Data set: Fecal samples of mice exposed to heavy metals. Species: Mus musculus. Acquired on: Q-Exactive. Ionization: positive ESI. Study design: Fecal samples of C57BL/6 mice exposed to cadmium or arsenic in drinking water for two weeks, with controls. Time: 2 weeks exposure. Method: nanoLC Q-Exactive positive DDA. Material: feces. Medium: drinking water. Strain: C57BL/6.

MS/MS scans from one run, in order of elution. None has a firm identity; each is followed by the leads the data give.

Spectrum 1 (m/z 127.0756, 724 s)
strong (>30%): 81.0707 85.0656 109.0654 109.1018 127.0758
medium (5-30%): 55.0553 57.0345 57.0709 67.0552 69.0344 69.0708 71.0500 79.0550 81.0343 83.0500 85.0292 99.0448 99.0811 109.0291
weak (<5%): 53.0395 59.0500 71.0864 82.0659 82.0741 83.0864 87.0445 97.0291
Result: Ion C7H11O2+, likely [M+H]+ of C7H10O2; structure open. Estimated probability 0.87.
Peak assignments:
127.0758 precursor
109.0654 C7H9O+ (H2O lost)
99.0811 C6H11O+ (CO lost)
99.0448 C5H7O2+ (C2H4 lost)
87.0445 C4H7O2+ (C3H4 lost)
85.0656 C5H9O+ (C2H2O lost)
85.0292 C4H5O2+ (C3H6 lost)
83.0500 C5H7O+ (C2H4O lost)
81.0707 C6H9+ (CH2O2 lost)
81.0343 C5H5O+ (C2H6O lost)
79.0550 C6H7+ (CH4O2 lost)
71.0500 C4H7O+ (C3H4O lost)
69.0708 C5H9+ (C2H2O2 lost)
69.0344 C4H5O+ (C3H6O lost)
67.0552 C5H7+ (C2H4O2 lost)
57.0709 C4H9+ (C3H2O2 lost)
57.0345 C3H5O+ (C4H6O lost)
55.0553 C4H7+ (C3H4O2 lost)

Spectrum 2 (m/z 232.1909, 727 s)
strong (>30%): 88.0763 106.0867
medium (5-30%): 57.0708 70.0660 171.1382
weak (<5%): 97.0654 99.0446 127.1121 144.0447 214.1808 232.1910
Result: Likely N,N-bis(2-hydroxyethyl)octanamide, CCCCCCCC(=O)N(CCO)CCO (C12H25NO3, [M+H]+). Likely class: Fatty Acyls. Estimated probability 0.78.
Peak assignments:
232.1910 precursor
171.1382 C10H19O2+ (C2H7NO lost)
106.0867 C4H12NO2+ (C8H14O lost)
88.0763 C4H10NO+ (C8H16O2 lost)
70.0660 C4H8N+ (C8H18O3 lost)
57.0708 C4H9+ (C8H17NO3 lost)
Candidates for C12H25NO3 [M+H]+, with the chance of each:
N,N-bis(2-hydroxyethyl)octanamide, CCCCCCCC(=O)N(CCO)CCO 0.78
something else 0.22

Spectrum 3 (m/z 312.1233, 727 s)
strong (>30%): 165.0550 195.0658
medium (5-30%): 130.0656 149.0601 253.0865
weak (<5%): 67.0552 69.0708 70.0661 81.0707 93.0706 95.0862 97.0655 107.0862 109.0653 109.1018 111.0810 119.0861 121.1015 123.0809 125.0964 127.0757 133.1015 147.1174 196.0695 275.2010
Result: Ion C18H18NO4+, likely [M+H]+ of C18H17NO4; structure open. Estimated probability 0.89.
Peak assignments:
253.0865 C16H13O3+ (C2H5NO lost)
195.0658 C10H11O4+ (C8H7N lost)
165.0550 C9H9O3+ (C9H9NO lost)
149.0601 C9H9O2+ (C9H9NO2 lost)
130.0656 C9H8N+ (C9H10O4 lost)
123.0809 C8H11O+ (C10H7NO3 lost)
95.0862 C7H11+
81.0707 C6H9+

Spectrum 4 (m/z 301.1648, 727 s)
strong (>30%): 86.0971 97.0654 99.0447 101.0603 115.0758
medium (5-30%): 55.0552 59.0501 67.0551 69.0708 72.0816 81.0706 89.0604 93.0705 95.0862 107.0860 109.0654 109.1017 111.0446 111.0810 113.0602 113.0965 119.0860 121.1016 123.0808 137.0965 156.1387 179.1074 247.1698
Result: Losses from the precursor: C6H12O6 to 121.1016. Fragments with one fitting formula: 121.1016 C9H13+, 119.0860 C9H11+, 109.1017 C8H13+, 109.0654 C7H9O+, 107.0860 C8H11+, 101.0603 C5H9O2+, 99.0447 C5H7O2+, 97.0654 C6H9O+, 95.0862 C7H11+, 93.0705 C7H9+, 89.0604 C4H9O2+, 86.0971 C5H12N+, 81.0706 C6H9+, 72.0816 C4H10N+, 69.0708 C5H9+, 67.0551 C5H7+, 59.0501 C3H7O+, 55.0552 C4H7+. No formula scored well. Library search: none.

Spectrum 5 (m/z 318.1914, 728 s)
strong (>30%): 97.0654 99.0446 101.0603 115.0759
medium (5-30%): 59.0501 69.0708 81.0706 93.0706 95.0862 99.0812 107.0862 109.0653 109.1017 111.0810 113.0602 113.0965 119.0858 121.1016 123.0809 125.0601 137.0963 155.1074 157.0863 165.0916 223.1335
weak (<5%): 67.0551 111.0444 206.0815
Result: Ion C15H28NO6+, likely [M+NH4]+ of C15H24O6; structure open. Estimated probability 0.88.
Peak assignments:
223.1335 C13H19O3+ (C2H9NO3 lost)
165.0916 C10H13O2+ (C5H15NO4 lost)
157.0863 C8H13O3+ (C7H15NO3 lost)
155.1074 C9H15O2+ (C6H13NO4 lost)
137.0963 C9H13O+ (C6H15NO5 lost)
125.0601 C7H9O2+ (C8H19NO4 lost)
123.0809 C8H11O+ (C7H17NO5 lost)
121.1016 C9H13+ (C6H15NO6 lost)
119.0858 C9H11+ (C6H17NO6 lost)
115.0759 C6H11O2+
113.0965 C7H13O+
113.0602 C6H9O2+
111.0810 C7H11O+
111.0444 C6H7O2+
109.1017 C8H13+
109.0653 C7H9O+
107.0862 C8H11+
101.0603 C5H9O2+
99.0812 C6H11O+
99.0446 C5H7O2+
97.0654 C6H9O+
95.0862 C7H11+
93.0706 C7H9+
81.0706 C6H9+
69.0708 C5H9+
67.0551 C5H7+
59.0501 C3H7O+
Candidates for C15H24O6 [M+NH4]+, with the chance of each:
CC=COC1C(C2COC(C)(C)O2)OC2OC(C)(C)OC21 0.11
something else 0.89

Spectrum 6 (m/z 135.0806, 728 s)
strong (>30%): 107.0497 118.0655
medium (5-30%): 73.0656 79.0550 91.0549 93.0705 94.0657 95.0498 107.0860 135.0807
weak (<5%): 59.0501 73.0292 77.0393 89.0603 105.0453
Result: Ion formula C9H11O+; adduct and structure open.

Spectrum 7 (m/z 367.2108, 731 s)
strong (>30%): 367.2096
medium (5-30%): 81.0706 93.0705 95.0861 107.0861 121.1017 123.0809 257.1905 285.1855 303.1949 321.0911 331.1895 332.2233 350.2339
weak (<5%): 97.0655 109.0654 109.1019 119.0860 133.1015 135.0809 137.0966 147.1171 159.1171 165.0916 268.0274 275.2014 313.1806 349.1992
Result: Ion C18H32NaO6+, likely [M+Na]+ of C18H32O6; structure open. This scan alone may not settle the call. Estimated probability 0.86.
Peak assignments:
367.2096 precursor
349.1992 C18H30NaO5+ (H2O lost)
303.1949 C17H28NaO3+ (CH2O2 + H2O lost)
275.2014 C18H27O2+ (H5NaO4 lost)
165.0916 C10H13O2+
159.1171 C12H15+
147.1171 C11H15+
137.0966 C9H13O+
135.0809 C9H11O+
133.1015 C10H13+
123.0809 C8H11O+
121.1017 C9H13+
119.0860 C9H11+
109.1019 C8H13+
109.0654 C7H9O+
107.0861 C8H11+
97.0655 C6H9O+
95.0861 C7H11+
93.0705 C7H9+
81.0706 C6H9+

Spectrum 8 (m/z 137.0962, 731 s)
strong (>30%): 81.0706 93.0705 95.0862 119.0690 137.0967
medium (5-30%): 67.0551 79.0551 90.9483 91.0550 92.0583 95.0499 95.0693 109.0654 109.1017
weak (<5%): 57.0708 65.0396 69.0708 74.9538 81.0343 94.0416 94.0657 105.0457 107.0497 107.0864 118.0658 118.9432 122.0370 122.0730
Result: Ion C9H13O+, likely [M+H]+ of C9H12O; structure open. Estimated probability 0.76.
Peak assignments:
137.0967 precursor
109.1017 C8H13+ (CO lost)
109.0654 C7H9O+ (C2H4 lost)
95.0862 C7H11+ (C2H2O lost)
95.0499 C6H7O+ (C3H6 lost)
93.0705 C7H9+ (C2H4O lost)
91.0550 C7H7+ (C2H6O lost)
81.0706 C6H9+ (C3H4O lost)
79.0551 C6H7+ (C3H6O lost)
67.0551 C5H7+ (C4H6O lost)
Candidates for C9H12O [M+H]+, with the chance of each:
1-Phenyl-1-propanol, CCC(O)c1ccccc1 0.06
4-ethylbenzyl alcohol, CCc1ccc(CO)cc1 0.04
Cc1ccc(C(C)O)cc1 0.03
something else 0.87
